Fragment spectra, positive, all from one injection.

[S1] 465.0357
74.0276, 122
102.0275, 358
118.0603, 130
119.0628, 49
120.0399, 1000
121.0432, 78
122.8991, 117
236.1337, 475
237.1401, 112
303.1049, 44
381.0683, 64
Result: Likely inorganic or metal-containing ion. A better scan would help confirm this. Confidence 0.78. RT 20 s.

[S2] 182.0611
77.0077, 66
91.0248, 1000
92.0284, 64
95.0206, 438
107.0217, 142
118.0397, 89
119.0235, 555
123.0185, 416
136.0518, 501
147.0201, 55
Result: Unassigned. RT 24 s.

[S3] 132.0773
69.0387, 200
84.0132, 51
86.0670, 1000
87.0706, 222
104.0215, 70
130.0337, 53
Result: Ion formula C4H10N3O2+; adduct and structure open. A better scan would help confirm this. Much of the strong signal is not assigned to this ion. RT 28 s.

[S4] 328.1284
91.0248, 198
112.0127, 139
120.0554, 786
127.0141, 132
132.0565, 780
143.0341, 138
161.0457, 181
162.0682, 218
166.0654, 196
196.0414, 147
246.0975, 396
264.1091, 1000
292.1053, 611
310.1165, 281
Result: Neutral losses: H2O to 310.1165, 2 H2O to 292.1053. Small ions: 120.0554 C6H6N3+. RT 40 s.

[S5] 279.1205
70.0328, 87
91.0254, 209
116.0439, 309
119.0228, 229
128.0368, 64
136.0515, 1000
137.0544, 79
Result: Unknown. RT 47 s.

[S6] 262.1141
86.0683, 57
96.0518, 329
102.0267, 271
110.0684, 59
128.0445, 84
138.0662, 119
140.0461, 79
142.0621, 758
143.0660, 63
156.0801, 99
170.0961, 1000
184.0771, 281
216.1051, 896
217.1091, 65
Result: No annotation. RT 50 s.

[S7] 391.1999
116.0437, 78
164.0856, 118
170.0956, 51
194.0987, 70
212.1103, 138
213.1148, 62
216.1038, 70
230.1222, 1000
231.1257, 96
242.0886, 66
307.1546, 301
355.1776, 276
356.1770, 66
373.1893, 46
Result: Neutral losses: 2 H2O to 355.1776. Small ions: 170.0956 C12H12N+. RT 71 s.

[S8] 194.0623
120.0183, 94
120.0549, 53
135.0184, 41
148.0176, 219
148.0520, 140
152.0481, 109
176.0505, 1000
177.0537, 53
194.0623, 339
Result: Neutral losses: H2O to 176.0505. Small ions: 120.0549 C6H6N3+. RT 81 s.

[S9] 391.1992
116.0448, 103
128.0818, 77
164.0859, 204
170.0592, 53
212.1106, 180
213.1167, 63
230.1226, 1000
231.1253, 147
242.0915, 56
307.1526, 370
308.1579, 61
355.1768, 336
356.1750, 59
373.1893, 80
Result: Neutral losses: 2 H2O to 355.1768. Small ions: 128.0818 C5H10N3O+. RT 101 s.

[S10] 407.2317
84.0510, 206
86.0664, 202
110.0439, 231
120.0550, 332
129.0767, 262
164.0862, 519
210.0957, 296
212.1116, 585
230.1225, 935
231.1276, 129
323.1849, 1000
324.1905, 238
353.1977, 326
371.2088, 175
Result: Neutral losses: 2 H2O to 371.2088, 3 H2O to 353.1977. Small ions: 120.0550 C6H6N3+. RT 148 s.

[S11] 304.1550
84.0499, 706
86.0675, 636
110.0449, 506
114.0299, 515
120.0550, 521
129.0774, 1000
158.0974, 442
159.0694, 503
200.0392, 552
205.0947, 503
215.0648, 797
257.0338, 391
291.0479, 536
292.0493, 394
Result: Neutral losses: C6H10O4 to 158.0974. Small ions: 120.0550 C6H6N3+. RT 152 s.

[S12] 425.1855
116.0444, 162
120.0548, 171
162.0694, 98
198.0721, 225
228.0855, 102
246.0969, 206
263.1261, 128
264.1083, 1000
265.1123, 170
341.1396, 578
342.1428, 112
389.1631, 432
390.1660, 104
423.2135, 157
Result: Neutral losses: 2 H2O to 389.1631. Small ions: 120.0548 C6H6N3+. RT 153 s.

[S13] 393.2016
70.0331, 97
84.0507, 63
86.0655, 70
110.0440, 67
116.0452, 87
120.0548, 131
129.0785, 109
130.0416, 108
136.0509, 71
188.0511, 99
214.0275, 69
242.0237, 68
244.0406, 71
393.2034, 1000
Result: Small ions: 120.0548 C6H6N3+. RT 158 s.

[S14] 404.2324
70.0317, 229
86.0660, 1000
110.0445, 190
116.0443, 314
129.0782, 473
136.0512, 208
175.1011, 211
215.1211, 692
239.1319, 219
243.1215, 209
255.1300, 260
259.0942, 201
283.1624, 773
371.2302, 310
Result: Unknown. RT 160 s.

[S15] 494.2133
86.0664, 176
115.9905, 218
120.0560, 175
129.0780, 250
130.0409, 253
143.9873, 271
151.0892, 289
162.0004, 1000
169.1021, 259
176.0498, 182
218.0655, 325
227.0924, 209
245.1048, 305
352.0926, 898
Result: Small ions: 169.1021 C13H13+. RT 166 s.

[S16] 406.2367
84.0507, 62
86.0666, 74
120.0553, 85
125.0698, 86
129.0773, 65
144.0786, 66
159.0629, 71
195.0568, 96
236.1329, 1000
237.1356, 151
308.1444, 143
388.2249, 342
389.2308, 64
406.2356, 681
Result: Neutral losses: H2O to 388.2249. Small ions: 120.0553 C6H6N3+. RT 175 s.

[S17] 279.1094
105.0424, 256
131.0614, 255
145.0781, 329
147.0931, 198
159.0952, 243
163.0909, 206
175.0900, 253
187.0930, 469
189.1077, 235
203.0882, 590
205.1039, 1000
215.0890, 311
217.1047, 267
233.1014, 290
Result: Likely formula C12H14N4O4 ([M+H]+, ion C12H15N4O4+). RT 189 s.

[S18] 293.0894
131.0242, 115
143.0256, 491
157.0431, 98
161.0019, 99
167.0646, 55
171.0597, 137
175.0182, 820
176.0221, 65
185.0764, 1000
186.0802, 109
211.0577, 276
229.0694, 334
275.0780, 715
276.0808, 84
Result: Neutral losses: H2O to 275.0780. Formula candidates: C10H18N2O6P+ (69% of fragment height). RT 193 s.

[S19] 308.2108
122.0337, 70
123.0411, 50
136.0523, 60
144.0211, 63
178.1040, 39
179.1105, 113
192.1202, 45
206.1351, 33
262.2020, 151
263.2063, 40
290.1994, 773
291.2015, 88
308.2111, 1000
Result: Neutral losses: H2O to 290.1994. Formula candidates: C13H31N3O3P+ (35% of fragment height). RT 213 s.

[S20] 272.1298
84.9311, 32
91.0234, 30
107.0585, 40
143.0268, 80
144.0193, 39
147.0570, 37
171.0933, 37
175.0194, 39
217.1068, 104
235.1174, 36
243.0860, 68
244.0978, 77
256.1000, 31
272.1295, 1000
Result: Ion formula probably C16H18NO3+. A better scan would help confirm this. RT 215 s.

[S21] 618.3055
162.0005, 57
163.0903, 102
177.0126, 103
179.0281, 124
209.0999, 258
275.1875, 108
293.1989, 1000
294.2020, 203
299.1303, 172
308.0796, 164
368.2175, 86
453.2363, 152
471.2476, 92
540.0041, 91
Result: Formula candidates: C28H48N3O10S+ (92% of fragment height). RT 218 s.

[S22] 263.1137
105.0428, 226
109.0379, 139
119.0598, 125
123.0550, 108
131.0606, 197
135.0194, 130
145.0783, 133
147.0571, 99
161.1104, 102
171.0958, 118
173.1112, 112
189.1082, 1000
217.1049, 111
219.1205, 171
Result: Small ions: 131.0606 C8H7N2+, 119.0598 C7H7N2+. RT 227 s.

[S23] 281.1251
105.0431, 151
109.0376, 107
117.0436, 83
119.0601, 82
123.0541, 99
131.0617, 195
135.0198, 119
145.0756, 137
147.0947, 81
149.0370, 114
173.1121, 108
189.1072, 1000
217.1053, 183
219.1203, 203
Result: Small ions: 145.0756 C9H9N2+, 119.0601 C7H7N2+. RT 229 s.

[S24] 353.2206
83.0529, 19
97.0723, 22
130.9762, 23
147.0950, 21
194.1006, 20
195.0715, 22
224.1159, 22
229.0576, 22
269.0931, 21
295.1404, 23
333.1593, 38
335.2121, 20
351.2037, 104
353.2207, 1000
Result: Ion formula probably C20H30N2NaO2+. A better scan would help confirm this. RT 230 s.

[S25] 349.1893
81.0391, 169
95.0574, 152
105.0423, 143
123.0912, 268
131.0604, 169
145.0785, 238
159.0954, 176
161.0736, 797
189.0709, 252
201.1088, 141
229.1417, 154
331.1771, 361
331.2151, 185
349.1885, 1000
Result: Neutral losses: H2O to 331.1771. Small ions: 131.0604 C8H7N2+, 123.0912 C7H11N2+. RT 232 s.

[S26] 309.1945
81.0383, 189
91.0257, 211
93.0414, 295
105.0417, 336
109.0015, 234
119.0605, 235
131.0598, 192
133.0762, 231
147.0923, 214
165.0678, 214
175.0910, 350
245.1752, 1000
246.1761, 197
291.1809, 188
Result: Small ions: 133.0762 C8H9N2+, 131.0598 C8H7N2+, 119.0605 C7H7N2+. RT 232 s.

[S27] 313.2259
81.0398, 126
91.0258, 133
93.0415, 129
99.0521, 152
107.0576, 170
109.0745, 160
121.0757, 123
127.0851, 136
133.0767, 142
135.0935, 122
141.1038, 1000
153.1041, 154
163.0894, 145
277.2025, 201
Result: Small ions: 121.0757 C7H9N2+. RT 247 s.

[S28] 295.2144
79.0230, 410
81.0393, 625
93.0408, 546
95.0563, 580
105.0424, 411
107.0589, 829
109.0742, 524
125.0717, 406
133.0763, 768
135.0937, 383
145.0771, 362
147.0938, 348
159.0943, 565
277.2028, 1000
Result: Neutral losses: H2O to 277.2028. Small ions: 133.0763 C8H9N2+, 125.0717 C6H9N2O+. RT 250 s.

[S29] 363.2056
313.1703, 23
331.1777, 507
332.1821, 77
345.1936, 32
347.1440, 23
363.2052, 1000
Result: Ion formula probably C21H28N2NaO2+. This ion alone may not settle the call. Confidence 0.80. RT 251 s.
Peaks: 363.2052 C21H28N2NaO2+ (precursor); 345.1936 C21H26N2NaO+ (loss of H2O); 331.1777 C20H24N2NaO+ (loss of CH4O)

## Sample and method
Source: Cortinarius alboviolaceus
Instrument: impact HD
Material: mushroom fruiting body tissue
Setting: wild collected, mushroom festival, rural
Extract: methanol
Title: Mount Pisgah Mushrooms 2019 Samples
